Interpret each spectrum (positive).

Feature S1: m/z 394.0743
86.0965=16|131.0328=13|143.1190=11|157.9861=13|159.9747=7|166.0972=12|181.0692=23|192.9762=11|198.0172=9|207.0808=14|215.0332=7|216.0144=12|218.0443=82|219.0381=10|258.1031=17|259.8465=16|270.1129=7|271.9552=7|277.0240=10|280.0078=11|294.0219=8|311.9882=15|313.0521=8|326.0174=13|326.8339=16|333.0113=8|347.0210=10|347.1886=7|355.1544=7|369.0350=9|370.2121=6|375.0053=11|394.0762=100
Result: Ion formula probably C15H17NNaO10+. This ion alone may not settle the call. Retention time: 2.3 min.

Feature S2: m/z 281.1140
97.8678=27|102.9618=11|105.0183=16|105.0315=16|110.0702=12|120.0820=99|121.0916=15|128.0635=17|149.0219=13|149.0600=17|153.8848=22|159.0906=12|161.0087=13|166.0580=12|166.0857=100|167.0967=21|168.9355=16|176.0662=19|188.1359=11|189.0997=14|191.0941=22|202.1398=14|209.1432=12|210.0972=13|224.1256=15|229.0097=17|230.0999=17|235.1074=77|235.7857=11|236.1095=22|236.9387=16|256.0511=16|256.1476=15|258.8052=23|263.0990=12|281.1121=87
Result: Ion formula probably C13H17N2O5+. This scan alone may not settle the call. Retention time: 2.4 min.

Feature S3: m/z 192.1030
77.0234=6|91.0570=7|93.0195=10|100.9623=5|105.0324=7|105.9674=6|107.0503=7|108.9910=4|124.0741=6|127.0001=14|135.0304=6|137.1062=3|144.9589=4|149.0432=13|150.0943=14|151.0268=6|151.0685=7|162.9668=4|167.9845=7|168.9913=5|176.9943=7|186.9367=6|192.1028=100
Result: Unknown. Retention time: 3.3 min.

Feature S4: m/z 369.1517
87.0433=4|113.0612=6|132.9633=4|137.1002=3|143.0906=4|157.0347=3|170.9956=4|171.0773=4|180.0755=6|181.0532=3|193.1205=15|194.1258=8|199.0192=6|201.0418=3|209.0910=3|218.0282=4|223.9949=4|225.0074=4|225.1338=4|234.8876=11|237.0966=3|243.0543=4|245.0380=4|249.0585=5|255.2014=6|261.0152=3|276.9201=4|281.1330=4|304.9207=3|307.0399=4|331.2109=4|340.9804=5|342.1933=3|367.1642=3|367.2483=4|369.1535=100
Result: Ion formula probably C16H26NaO8+. Retention time: 3.7 min.

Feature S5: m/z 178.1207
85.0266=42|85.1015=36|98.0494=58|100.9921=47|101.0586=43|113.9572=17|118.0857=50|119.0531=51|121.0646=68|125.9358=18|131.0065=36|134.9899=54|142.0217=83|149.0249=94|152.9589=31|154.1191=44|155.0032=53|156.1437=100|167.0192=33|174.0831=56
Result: Small ions: 121.0646 C8H9O+, 85.1015 C6H13+. Retention time: 3.9 min.

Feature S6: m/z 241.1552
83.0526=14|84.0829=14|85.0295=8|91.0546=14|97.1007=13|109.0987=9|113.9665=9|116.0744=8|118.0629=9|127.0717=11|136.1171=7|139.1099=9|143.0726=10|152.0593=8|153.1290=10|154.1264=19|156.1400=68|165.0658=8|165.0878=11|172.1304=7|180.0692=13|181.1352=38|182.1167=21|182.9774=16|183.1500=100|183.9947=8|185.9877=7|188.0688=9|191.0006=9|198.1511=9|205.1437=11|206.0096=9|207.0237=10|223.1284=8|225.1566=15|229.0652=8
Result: Ion formula probably C12H21N2O3+. Some main peaks are unassigned, so the spectrum may be mixed. Retention time: 4.3 min.

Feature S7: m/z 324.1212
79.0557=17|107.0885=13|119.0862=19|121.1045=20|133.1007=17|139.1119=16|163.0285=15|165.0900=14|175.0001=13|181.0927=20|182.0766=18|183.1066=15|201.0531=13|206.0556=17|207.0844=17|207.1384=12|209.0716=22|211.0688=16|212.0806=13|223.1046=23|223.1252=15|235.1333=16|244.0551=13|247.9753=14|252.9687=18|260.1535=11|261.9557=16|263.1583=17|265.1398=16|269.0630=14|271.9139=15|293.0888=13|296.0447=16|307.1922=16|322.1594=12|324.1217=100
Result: Composition C17H19NNaO4+; not identified further. This ion alone may not settle the call. Some main peaks are unassigned, so the spectrum may be mixed. Retention time: 4.7 min.

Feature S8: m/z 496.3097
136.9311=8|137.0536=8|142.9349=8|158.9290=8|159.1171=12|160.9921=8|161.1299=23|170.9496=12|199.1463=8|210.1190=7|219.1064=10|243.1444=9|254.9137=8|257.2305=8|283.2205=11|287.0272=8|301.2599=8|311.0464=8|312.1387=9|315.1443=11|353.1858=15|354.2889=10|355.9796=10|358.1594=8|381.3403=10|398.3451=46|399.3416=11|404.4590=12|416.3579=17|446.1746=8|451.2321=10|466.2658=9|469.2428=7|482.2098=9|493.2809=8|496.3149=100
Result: Small ions: 159.1171 C12H15+. Retention time: 5.0 min.

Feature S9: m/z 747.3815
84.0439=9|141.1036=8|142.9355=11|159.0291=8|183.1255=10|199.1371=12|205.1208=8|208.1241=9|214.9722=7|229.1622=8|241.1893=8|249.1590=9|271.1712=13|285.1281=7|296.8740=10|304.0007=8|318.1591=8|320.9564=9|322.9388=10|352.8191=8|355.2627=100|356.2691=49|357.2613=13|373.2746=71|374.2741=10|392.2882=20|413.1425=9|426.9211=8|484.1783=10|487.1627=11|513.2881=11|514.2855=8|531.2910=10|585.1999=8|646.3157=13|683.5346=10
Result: Likely formula C36H58O16 ([M+H]+, ion C36H59O16+). Retention time: 5.1 min.
Peaks:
484.1783 C19H32O14+•
373.2746 C24H37O3+
355.2627 C24H35O2+
320.9564 C5H5O16+
285.1281 C21H17O+
159.0291 C6H7O5+

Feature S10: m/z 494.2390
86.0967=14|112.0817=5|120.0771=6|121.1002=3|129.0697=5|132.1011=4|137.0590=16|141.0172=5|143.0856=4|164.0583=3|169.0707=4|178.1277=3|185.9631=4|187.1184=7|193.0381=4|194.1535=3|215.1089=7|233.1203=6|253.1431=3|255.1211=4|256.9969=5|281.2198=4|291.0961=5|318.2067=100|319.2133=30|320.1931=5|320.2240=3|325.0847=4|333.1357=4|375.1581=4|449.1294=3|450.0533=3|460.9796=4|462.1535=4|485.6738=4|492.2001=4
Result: Ion formula probably C25H36NO9+. Retention time: 5.1 min.
Peaks:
318.2067 C19H28NO3+
143.0856 C11H11+
137.0590 C8H9O2+
129.0697 C10H9+
86.0967 C5H12N+

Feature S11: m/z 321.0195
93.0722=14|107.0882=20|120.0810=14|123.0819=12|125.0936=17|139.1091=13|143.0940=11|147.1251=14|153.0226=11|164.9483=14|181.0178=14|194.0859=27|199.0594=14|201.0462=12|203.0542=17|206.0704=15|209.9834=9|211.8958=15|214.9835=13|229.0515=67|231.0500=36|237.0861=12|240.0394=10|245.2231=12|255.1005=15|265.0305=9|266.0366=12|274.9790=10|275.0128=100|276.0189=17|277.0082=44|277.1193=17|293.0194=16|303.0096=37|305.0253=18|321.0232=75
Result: Losses from the precursor: H2O to 303.0096. Small ions: 120.0810 C8H10N+. Retention time: 5.2 min.

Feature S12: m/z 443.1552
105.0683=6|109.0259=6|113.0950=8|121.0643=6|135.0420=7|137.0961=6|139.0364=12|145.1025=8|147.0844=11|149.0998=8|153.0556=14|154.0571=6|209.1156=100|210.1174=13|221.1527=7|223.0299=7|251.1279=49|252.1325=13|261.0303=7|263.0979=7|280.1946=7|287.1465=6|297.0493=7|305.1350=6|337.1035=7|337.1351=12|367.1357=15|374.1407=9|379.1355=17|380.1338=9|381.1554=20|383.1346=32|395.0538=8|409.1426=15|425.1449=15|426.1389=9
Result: Losses from the precursor: H2O to 425.1449, C2H4O2 to 383.1346. Small ions: 137.0961 C9H13O+. Retention time: 5.3 min.

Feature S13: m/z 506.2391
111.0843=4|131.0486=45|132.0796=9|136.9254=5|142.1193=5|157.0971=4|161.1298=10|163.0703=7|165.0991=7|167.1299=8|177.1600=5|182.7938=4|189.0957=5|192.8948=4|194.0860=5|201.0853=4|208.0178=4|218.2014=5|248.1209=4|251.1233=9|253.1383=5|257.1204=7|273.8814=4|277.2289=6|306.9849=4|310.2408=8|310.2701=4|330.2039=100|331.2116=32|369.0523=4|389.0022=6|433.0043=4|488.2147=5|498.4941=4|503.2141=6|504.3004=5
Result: Ion formula probably C26H36NO9+. Retention time: 5.4 min.
Peaks:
331.2116 C17H31O6+
131.0486 C9H7O+

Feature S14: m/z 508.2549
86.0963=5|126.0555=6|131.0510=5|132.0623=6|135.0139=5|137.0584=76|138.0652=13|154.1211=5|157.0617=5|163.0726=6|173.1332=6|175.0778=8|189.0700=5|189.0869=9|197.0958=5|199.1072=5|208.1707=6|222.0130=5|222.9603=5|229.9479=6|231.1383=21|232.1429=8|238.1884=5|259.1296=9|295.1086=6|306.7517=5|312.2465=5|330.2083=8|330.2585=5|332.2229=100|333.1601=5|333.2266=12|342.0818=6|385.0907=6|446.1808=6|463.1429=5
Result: Losses from the precursor: C6H8O6 to 332.2229. Small ions: 173.1332 C13H17+, 126.0555 C6H8NO2+, 86.0963 C5H12N+. Retention time: 5.5 min.

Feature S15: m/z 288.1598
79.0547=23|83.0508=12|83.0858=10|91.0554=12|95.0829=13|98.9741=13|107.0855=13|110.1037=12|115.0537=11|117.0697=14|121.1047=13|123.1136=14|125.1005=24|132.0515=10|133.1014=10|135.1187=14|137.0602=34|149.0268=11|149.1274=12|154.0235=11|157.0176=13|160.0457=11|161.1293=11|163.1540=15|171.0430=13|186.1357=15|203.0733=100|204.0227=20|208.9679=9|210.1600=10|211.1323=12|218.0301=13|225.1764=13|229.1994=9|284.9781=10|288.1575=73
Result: Formula candidates: C17H22NO3+ (score 0.52, explains 33%). If right, neutral C17H21NO3, [M+H]+. If C17H22NO3+: assigned ions: 211.1323 C12H19O3+, 137.0602 C8H9O2+, 133.1014 C10H13+, 117.0697 C9H9+, 115.0537 C9H7+, 107.0855 C8H11+, 83.0858 C6H11+, 79.0547 C6H7+. Retention time: 5.7 min.

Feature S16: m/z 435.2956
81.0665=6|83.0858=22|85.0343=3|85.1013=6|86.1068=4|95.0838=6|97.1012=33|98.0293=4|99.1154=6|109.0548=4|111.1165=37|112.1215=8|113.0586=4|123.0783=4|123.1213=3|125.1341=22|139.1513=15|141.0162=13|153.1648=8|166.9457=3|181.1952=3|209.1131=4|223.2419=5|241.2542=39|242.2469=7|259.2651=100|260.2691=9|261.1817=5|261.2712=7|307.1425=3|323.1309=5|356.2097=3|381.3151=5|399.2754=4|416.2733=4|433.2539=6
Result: Small ions: 111.1165 C8H15+, 97.1012 C7H13+, 85.1013 C6H13+, 83.0858 C6H11+. Retention time: 5.7 min.

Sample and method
Species: Homo sapiens
Acquired on: maXis 4G
Preparation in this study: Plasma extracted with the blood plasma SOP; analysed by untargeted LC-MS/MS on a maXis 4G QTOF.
Clinical group: healthy
Material: blood plasma
Dataset: Nobel twin study blood plasma
Keywords: blood, serum, twins, NAFLD, Cirrhosis
Repository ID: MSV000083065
